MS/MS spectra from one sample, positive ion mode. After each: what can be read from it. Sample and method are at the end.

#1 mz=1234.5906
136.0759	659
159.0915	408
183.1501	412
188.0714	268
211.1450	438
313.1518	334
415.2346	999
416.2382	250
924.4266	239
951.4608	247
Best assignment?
Small ions: 159.0915 C10H11N2+, 136.0759 C8H10NO+. Commonly read as 159.0915 (tryptophan immonium), 136.0759 (tyrosine immonium), though other structures fit. No confident formula. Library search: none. Retention 316 s.

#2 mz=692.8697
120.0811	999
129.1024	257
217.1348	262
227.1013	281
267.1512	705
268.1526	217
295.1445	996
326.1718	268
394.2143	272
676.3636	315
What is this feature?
Small ions: 129.1024 C6H13N2O+, 120.0811 C8H10N+. Commonly read as 120.0811 (phenylalanine immonium), though other structures fit. No confident formula. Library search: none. Retention 286 s.

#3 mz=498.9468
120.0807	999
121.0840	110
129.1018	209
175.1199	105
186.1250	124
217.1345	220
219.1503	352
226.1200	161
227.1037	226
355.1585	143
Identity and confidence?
Small ions: 120.0807 C8H10N+. Commonly read as 120.0807 (phenylalanine immonium), though other structures fit. No confident formula. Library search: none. Retention 254 s.

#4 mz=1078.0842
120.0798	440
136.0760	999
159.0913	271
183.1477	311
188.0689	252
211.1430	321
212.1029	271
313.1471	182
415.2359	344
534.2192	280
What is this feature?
Small ions: 159.0913 C10H11N2+, 136.0760 C8H10NO+. Commonly read as 159.0913 (tryptophan immonium), 136.0760 (tyrosine immonium), though other structures fit. No confident formula. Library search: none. Retention 313 s.

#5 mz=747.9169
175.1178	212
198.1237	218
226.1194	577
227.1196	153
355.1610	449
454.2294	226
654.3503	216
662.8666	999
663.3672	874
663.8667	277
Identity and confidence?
No confident formula. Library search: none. Retention 253 s.

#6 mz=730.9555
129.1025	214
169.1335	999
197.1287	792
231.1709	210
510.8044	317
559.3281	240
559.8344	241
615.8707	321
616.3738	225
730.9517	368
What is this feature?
Small ions: 129.1025 C6H13N2O+. No confident formula. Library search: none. Retention 290 s.

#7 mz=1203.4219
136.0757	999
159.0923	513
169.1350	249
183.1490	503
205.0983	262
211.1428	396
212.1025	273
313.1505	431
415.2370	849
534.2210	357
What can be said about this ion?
Small ions: 159.0923 C10H11N2+. Commonly read as 159.0923 (tryptophan immonium), though other structures fit. No confident formula. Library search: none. Retention 310 s.

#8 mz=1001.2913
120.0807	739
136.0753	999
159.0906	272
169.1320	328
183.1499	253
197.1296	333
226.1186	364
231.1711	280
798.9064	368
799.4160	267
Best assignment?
Small ions: 120.0807 C8H10N+. Commonly read as 120.0807 (phenylalanine immonium), though other structures fit. No confident formula. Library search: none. Retention 313 s.

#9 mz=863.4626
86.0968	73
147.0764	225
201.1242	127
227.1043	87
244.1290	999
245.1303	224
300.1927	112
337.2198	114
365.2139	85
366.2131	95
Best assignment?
Small ions: 147.0764 C5H11N2O3+, 86.0968 C5H12N+. No confident formula. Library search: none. Retention 280 s.

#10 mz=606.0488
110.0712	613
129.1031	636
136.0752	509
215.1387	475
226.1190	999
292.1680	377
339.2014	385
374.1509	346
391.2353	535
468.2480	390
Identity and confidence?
Small ions: 129.1031 C6H13N2O+, 110.0712 C5H8N3+. Commonly read as 110.0712 (histidine immonium), though other structures fit. No confident formula. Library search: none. Retention 247 s.

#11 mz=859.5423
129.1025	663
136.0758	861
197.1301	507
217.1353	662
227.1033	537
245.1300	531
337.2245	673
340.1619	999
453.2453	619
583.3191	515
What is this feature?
Small ions: 136.0758 C8H10NO+, 129.1025 C6H13N2O+. Commonly read as 136.0758 (tyrosine immonium), though other structures fit. No confident formula. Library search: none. Retention 300 s.

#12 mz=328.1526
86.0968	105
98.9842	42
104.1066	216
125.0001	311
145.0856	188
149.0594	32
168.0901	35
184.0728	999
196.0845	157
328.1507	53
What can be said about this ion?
Best ion formula, uncertain: C12H27NO7P+. Retention 34 s.
Peak assignments: 86.0968 C5H12N+; 98.9842 H4O4P+; 104.1066 C5H14NO+; 125.0001 C2H6O4P+; 145.0856 C7H13O3+; 184.0728 C5H15NO4P+; 328.1507 precursor
Structure candidates for C12H26NO7P [M+H]+, most likely first: PC(O-2:0/2:0), CCOCC(COP(=O)([O-])OCC[N+](C)(C)C)OC(C)=O (21%); none of these (79%)

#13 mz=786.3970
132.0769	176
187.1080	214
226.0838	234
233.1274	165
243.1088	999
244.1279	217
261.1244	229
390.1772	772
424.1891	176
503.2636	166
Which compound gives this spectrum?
No confident formula. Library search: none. Retention 246 s.

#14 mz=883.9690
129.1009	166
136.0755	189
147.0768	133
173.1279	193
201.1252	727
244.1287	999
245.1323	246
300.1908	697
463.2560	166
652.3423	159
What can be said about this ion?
Small ions: 147.0768 C5H11N2O3+. No confident formula. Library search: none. Retention 261 s.

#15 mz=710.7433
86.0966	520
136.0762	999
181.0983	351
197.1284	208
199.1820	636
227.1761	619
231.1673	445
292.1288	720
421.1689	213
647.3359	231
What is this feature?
Small ions: 136.0762 C8H10NO+, 86.0966 C5H12N+. Commonly read as 136.0762 (tyrosine immonium), 86.0966 (leucine or isoleucine immonium), though other structures fit. No confident formula. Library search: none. Retention 303 s.

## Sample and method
Source given for the study: food metagenome
Acquired on: maXis
Method: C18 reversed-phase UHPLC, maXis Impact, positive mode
Material: yogurt
Extract: ethanol
Dataset: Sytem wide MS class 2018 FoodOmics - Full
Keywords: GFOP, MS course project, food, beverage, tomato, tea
